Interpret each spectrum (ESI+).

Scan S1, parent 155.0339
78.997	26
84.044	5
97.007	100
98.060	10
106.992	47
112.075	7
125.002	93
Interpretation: Ion formula C7H7O4+; adduct and structure open. A better scan would help confirm this. Some main peaks are unassigned, so the spectrum may be mixed. RT = 0.9 min

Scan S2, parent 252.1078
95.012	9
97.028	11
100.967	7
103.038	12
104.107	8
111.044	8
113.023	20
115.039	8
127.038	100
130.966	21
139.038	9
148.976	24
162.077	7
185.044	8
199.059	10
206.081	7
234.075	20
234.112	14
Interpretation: Likely formula C9H14O7 ([M+NH4]+, ion C9H18NO7+). RT = 0.9 min.
Annotated peaks: m/z 95.012 C5H3O2+; m/z 97.028 C5H5O2+; m/z 103.038 C4H7O3+; m/z 111.044 C6H7O2+; m/z 113.023 C5H5O3+; m/z 115.039 C5H7O3+; m/z 127.038 C6H7O3+; m/z 139.038 C7H7O3+; m/z 162.077 C6H12NO4+; m/z 185.044 C8H9O5+; m/z 199.059 C9H11O5+

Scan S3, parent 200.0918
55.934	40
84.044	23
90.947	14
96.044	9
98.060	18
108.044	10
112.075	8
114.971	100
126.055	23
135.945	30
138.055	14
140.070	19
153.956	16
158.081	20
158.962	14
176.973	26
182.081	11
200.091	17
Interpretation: Ion formula C9H14NO4+; adduct and structure open. A better scan would help confirm this. Some main peaks are unassigned, so the spectrum may be mixed. RT = 0.8 min

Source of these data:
Instrument: Orbitrap Fusion Lumos
Material: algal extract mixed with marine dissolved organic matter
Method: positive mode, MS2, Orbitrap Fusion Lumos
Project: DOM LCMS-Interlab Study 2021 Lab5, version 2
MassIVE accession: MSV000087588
